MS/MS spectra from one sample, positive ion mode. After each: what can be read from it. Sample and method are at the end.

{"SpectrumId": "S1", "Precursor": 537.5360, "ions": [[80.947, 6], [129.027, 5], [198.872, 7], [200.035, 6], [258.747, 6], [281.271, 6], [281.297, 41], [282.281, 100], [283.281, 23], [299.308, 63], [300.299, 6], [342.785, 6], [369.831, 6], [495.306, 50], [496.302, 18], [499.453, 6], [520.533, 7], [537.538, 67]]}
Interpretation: Tentatively N-[2-(hexadecanoylamino)ethyl]hexadecanamide, CCCCCCCCCCCCCCCC(=O)NCCNC(=O)CCCCCCCCCCCCCCC or a related isomer (C34H68N2O2, [M+H]+). A better scan would help confirm this. Confidence 0.63. Retention time: 5.9 min.
Candidates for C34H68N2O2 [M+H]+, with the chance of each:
  N-[2-(hexadecanoylamino)ethyl]hexadecanamide, CCCCCCCCCCCCCCCC(=O)NCCNC(=O)CCCCCCCCCCCCCCC (63%)
  other (37%)
Peaks:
  537.538 = C34H69N2O2+ precursor
  299.308 = C18H39N2O+
  282.281 = C18H36NO+
  281.297 = C18H37N2+

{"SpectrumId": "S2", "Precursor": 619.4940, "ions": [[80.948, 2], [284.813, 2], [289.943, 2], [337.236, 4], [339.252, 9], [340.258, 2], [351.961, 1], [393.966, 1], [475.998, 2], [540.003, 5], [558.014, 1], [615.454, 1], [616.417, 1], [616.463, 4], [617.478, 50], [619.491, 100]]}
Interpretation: Best ion formula, uncertain: C36H68NaO6+. This ion alone may not settle the call. Retention time: 5.9 min.

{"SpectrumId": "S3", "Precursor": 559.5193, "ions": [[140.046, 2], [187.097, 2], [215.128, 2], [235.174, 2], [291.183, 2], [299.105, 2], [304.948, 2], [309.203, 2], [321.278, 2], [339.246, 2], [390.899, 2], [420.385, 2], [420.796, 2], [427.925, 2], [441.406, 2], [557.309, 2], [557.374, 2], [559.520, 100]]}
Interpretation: Best ion formula, uncertain: C34H68N2NaO2+. This ion alone may not settle the call. Retention time: 6.0 min.

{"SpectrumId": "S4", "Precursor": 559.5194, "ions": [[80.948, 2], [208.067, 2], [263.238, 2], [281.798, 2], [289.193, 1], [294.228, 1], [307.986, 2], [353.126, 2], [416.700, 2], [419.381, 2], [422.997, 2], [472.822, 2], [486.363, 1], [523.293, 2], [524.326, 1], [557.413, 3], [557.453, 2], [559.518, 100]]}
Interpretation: Composition C34H68N2NaO2+; not identified further. This ion alone may not settle the call. Retention time: 6.0 min.

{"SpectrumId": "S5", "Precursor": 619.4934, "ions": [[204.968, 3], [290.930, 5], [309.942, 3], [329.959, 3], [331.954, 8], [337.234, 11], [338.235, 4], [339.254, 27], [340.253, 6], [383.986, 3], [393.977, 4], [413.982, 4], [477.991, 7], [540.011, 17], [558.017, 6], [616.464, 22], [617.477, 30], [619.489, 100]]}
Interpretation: Best ion formula, uncertain: C36H68NaO6+. This ion alone may not settle the call. Retention time: 6.0 min.

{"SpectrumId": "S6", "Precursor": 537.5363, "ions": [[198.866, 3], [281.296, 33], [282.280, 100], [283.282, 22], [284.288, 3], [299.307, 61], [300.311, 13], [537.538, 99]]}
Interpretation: Tentatively N-[2-(hexadecanoylamino)ethyl]hexadecanamide, CCCCCCCCCCCCCCCC(=O)NCCNC(=O)CCCCCCCCCCCCCCC or a related isomer (C34H68N2O2, [M+H]+). Confidence 0.67. Retention time: 6.0 min.
Candidates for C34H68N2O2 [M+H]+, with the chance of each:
  N-[2-(hexadecanoylamino)ethyl]hexadecanamide, CCCCCCCCCCCCCCCC(=O)NCCNC(=O)CCCCCCCCCCCCCCC (67%)
  other (33%)
Peaks:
  537.538 = C34H69N2O2+ precursor
  299.307 = C18H39N2O+
  282.280 = C18H36NO+
  281.296 = C18H37N2+

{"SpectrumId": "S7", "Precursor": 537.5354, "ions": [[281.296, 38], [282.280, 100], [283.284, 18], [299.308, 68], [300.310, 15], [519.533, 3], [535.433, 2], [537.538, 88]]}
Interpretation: Tentatively N-[2-(hexadecanoylamino)ethyl]hexadecanamide, CCCCCCCCCCCCCCCC(=O)NCCNC(=O)CCCCCCCCCCCCCCC or a related isomer (C34H68N2O2, [M+H]+). Confidence 0.68. Retention time: 6.0 min.
Candidates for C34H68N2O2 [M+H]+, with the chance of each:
  N-[2-(hexadecanoylamino)ethyl]hexadecanamide, CCCCCCCCCCCCCCCC(=O)NCCNC(=O)CCCCCCCCCCCCCCC (68%)
  other (32%)
Peaks:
  537.538 = C34H69N2O2+ precursor
  299.308 = C18H39N2O+
  282.280 = C18H36NO+
  281.296 = C18H37N2+

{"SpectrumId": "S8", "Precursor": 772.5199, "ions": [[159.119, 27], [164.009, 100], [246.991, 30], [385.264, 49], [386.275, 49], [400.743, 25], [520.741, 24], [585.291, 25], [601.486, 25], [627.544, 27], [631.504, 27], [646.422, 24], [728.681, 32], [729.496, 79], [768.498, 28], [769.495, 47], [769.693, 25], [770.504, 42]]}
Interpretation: Best ion formula, uncertain: C43H76NNaO7P+. This ion alone may not settle the call. Retention time: 6.0 min.

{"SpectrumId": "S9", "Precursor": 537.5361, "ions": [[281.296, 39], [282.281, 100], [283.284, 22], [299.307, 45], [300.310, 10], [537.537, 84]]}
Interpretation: Tentatively N-[2-(hexadecanoylamino)ethyl]hexadecanamide, CCCCCCCCCCCCCCCC(=O)NCCNC(=O)CCCCCCCCCCCCCCC or a related isomer (C34H68N2O2, [M+H]+). Confidence 0.68. Retention time: 6.0 min.
Candidates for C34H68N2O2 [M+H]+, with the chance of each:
  N-[2-(hexadecanoylamino)ethyl]hexadecanamide, CCCCCCCCCCCCCCCC(=O)NCCNC(=O)CCCCCCCCCCCCCCC (68%)
  other (32%)
Peaks:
  537.537 = C34H69N2O2+ precursor
  299.307 = C18H39N2O+
  282.281 = C18H36NO+
  281.296 = C18H37N2+

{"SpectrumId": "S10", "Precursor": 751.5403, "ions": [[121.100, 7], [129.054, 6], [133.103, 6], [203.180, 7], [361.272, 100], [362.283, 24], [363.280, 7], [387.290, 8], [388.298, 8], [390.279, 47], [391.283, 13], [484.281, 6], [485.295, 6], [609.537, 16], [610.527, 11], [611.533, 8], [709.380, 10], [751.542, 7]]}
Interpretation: Best ion formula, uncertain: C42H76N2O7P+. Confidence 0.55. Retention time: 6.0 min.
Peaks:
  751.542 = C42H76N2O7P+ precursor
  484.281 = C25H43NO6P+
  203.180 = C15H23+
  129.054 = C6H9O3+
  121.100 = C9H13+

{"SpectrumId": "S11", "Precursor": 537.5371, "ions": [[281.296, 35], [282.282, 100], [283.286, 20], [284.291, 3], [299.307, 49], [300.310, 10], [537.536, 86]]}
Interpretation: Tentatively N-[2-(hexadecanoylamino)ethyl]hexadecanamide, CCCCCCCCCCCCCCCC(=O)NCCNC(=O)CCCCCCCCCCCCCCC or a related isomer (C34H68N2O2, [M+H]+). Confidence 0.68. Retention time: 6.0 min.
Candidates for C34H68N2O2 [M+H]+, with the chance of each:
  N-[2-(hexadecanoylamino)ethyl]hexadecanamide, CCCCCCCCCCCCCCCC(=O)NCCNC(=O)CCCCCCCCCCCCCCC (68%)
  other (32%)
Peaks:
  537.536 = C34H69N2O2+ precursor
  299.307 = C18H39N2O+
  282.282 = C18H36NO+
  281.296 = C18H37N2+

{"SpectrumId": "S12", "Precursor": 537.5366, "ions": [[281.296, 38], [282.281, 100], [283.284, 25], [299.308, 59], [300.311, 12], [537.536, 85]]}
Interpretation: Tentatively N-[2-(hexadecanoylamino)ethyl]hexadecanamide, CCCCCCCCCCCCCCCC(=O)NCCNC(=O)CCCCCCCCCCCCCCC or a related isomer (C34H68N2O2, [M+H]+). Confidence 0.68. Retention time: 6.1 min.
Candidates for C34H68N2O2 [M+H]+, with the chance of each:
  N-[2-(hexadecanoylamino)ethyl]hexadecanamide, CCCCCCCCCCCCCCCC(=O)NCCNC(=O)CCCCCCCCCCCCCCC (68%)
  other (32%)
Peaks:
  537.536 = C34H69N2O2+ precursor
  299.308 = C18H39N2O+
  282.281 = C18H36NO+
  281.296 = C18H37N2+

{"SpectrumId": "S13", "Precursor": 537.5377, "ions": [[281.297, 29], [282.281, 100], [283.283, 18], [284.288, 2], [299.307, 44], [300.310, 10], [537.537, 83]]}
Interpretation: Tentatively N-[2-(hexadecanoylamino)ethyl]hexadecanamide, CCCCCCCCCCCCCCCC(=O)NCCNC(=O)CCCCCCCCCCCCCCC or a related isomer (C34H68N2O2, [M+H]+). Likely class: Fatty Acyls. Confidence 0.68. Retention time: 6.1 min.
Candidates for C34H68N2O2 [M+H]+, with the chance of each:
  N-[2-(hexadecanoylamino)ethyl]hexadecanamide, CCCCCCCCCCCCCCCC(=O)NCCNC(=O)CCCCCCCCCCCCCCC (68%)
  other (32%)
Peaks:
  537.537 = C34H69N2O2+ precursor
  299.307 = C18H39N2O+
  282.281 = C18H36NO+
  281.297 = C18H37N2+

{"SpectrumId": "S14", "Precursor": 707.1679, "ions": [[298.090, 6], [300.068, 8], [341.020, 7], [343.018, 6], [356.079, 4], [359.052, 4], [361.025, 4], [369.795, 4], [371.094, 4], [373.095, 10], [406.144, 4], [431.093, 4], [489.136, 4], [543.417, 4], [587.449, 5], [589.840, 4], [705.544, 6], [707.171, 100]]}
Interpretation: Tentative formulas, best first: C28H35O21+ 0.16. Retention time: 6.1 min.

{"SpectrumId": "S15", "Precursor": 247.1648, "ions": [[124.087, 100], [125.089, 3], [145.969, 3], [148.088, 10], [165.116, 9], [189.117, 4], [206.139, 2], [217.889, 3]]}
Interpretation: Best ion formula, uncertain: C12H19N6+. Confidence 0.74. Retention time: 6.1 min.
Peaks:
  148.088 = C8H10N3+
  124.087 = C6H10N3+

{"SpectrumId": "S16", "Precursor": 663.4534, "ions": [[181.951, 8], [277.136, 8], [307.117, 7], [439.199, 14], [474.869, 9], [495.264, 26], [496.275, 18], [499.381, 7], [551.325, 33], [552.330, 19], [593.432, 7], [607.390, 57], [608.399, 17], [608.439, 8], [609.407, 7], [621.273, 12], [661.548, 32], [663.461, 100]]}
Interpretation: Tentatively Tris(2,4-di-tert-butylphenyl)phosphate, CC(C)(C)c1ccc(OP(=O)(Oc2ccc(C(C)(C)C)cc2C(C)(C)C)Oc2ccc(C(C)(C)C)cc2C(C)(C)C)c(C(C)(C)C)c1 or a related isomer (C42H63O4P, [M+H]+). Confidence 0.58. Retention time: 6.2 min.
Candidates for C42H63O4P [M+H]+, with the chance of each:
  Tris(2,4-di-tert-butylphenyl)phosphate, CC(C)(C)c1ccc(OP(=O)(Oc2ccc(C(C)(C)C)cc2C(C)(C)C)Oc2ccc(C(C)(C)C)cc2C(C)(C)C)c(C(C)(C)C)c1 (45%)
  tris(2,6-ditert-butylphenyl) phosphate, CC(C)(C)c1cccc(C(C)(C)C)c1OP(=O)(Oc1c(C(C)(C)C)cccc1C(C)(C)C)Oc1c(C(C)(C)C)cccc1C(C)(C)C (7%)
  tris(2,5-ditert-butylphenyl) phosphate, CC(C)(C)c1ccc(C(C)(C)C)c(OP(=O)(Oc2cc(C(C)(C)C)ccc2C(C)(C)C)Oc2cc(C(C)(C)C)ccc2C(C)(C)C)c1 (3%)
  other (45%)
Peaks:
  663.461 = C42H64O4P+ precursor
  609.407 = C38H58O4P+
  607.390 = C38H56O4P+
  551.325 = C34H48O4P+
  495.264 = C30H40O4P+
  439.199 = C26H32O4P+

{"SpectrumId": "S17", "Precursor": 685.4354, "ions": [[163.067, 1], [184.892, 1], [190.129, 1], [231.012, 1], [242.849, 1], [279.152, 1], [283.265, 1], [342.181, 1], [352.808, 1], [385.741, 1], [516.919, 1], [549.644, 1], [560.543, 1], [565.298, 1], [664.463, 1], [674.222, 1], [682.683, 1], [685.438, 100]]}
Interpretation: Composition C42H63NaO4P+; not identified further. This ion alone may not settle the call. Retention time: 6.2 min.

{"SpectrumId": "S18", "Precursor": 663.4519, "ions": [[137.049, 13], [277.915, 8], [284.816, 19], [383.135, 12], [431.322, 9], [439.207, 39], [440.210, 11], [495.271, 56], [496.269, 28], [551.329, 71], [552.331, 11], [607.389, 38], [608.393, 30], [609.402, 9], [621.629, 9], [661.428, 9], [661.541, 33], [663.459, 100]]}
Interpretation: Tentatively Tris(2,4-di-tert-butylphenyl)phosphate, CC(C)(C)c1ccc(OP(=O)(Oc2ccc(C(C)(C)C)cc2C(C)(C)C)Oc2ccc(C(C)(C)C)cc2C(C)(C)C)c(C(C)(C)C)c1 or a related isomer (C42H63O4P, [M+H]+). Confidence 0.58. Retention time: 6.2 min.
Candidates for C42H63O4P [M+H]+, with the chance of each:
  Tris(2,4-di-tert-butylphenyl)phosphate, CC(C)(C)c1ccc(OP(=O)(Oc2ccc(C(C)(C)C)cc2C(C)(C)C)Oc2ccc(C(C)(C)C)cc2C(C)(C)C)c(C(C)(C)C)c1 (45%)
  tris(2,6-ditert-butylphenyl) phosphate, CC(C)(C)c1cccc(C(C)(C)C)c1OP(=O)(Oc1c(C(C)(C)C)cccc1C(C)(C)C)Oc1c(C(C)(C)C)cccc1C(C)(C)C (5%)
  other (50%)
Peaks:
  663.459 = C42H64O4P+ precursor
  609.402 = C38H58O4P+
  607.389 = C38H56O4P+
  551.329 = C34H48O4P+
  495.271 = C30H40O4P+
  439.207 = C26H32O4P+

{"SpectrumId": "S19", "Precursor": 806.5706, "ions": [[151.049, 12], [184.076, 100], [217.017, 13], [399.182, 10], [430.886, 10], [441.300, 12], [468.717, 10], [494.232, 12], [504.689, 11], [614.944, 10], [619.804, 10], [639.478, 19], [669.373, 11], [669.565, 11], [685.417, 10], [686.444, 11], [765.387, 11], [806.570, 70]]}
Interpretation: C46H81NO8P+; most likely C46H80NO8P as [M+H]+. No structure assigned. Likely class: Glycerophospholipids. Confidence 0.74. Retention time: 6.2 min.
Peaks:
  806.570 = C46H81NO8P+ precursor
  494.232 = C25H37NO7P+
  184.076 = C12H10NO+

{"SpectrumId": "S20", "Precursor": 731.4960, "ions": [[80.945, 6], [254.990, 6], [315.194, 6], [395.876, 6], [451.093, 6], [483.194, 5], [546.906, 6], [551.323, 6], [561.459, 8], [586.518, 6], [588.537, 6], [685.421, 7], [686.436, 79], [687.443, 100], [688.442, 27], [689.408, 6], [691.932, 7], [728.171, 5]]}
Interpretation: Best ion formula, uncertain: C41H73NaO7P+. This ion alone may not settle the call. Confidence 0.69. Retention time: 6.3 min.
Peaks:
  687.443 = C38H65NaO7P+

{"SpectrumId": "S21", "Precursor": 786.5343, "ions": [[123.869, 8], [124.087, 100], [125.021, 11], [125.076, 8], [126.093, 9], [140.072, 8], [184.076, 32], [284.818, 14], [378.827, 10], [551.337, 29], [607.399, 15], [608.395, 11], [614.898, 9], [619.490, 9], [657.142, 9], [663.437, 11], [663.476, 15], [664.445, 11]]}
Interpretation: Best ion formula, uncertain: C42H77NO10P+. A better scan would help confirm this. Confidence 0.66. Retention time: 6.3 min.
Peaks:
  608.395 = C30H59NO9P+
  607.399 = C31H60O9P+
  551.337 = C27H52O9P+
  184.076 = C12H10NO+
  140.072 = C7H10NO2+
  125.021 = C6H5O3+

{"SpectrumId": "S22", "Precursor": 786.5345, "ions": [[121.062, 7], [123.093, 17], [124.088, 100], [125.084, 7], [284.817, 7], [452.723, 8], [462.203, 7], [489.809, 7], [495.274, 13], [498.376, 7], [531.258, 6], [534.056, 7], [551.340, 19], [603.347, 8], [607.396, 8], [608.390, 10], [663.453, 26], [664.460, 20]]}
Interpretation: Best ion formula, uncertain: C42H77NO10P+. A better scan would help confirm this. Confidence 0.73. Retention time: 6.3 min.
Peaks:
  608.390 = C30H59NO9P+
  607.396 = C31H60O9P+
  551.340 = C27H52O9P+
  495.274 = C23H44O9P+

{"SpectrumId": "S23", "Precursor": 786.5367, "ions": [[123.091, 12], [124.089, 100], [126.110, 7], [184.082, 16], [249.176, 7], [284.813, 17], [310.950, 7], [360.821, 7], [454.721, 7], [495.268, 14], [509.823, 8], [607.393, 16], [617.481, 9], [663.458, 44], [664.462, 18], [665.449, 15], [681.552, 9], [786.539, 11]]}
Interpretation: Best ion formula, uncertain: C42H77NO10P+. A better scan would help confirm this. Confidence 0.67. Retention time: 6.3 min.
Peaks:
  663.458 = C35H68O9P+
  617.481 = C38H65O6+
  607.393 = C31H60O9P+
  495.268 = C23H44O9P+
  184.082 = C5H14NO6+

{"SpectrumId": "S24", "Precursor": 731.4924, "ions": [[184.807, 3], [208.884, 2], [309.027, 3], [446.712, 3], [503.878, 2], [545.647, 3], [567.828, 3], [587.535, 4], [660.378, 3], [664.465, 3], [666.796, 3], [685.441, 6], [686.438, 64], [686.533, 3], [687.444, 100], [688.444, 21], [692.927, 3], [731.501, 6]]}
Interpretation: Best ion formula, uncertain: C41H73NaO7P+. This ion alone may not settle the call. Confidence 0.59. Retention time: 6.3 min.
Peaks:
  731.501 = C41H73NaO7P+ precursor
  687.444 = C38H65NaO7P+

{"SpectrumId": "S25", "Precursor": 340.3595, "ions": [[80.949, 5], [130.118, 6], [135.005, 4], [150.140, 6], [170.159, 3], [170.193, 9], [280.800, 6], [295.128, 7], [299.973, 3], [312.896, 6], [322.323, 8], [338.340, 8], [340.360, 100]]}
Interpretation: Best ion formula, uncertain: C22H46NO+. A better scan would help confirm this. Retention time: 6.3 min.

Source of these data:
Source: Homo sapiens
Mass spectrometer: maXis
Preparation in this study: Blood plasma untargeted LC-MS/MS on a maXis qTOF, positive mode.
Treatment: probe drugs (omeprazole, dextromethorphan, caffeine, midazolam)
Method: LC-MS/MS positive mode maXis
Material: blood plasma
Time: 360 min after dosing
Clinical group: before antibiotics
Title: INN - Drug Metabolism Blood
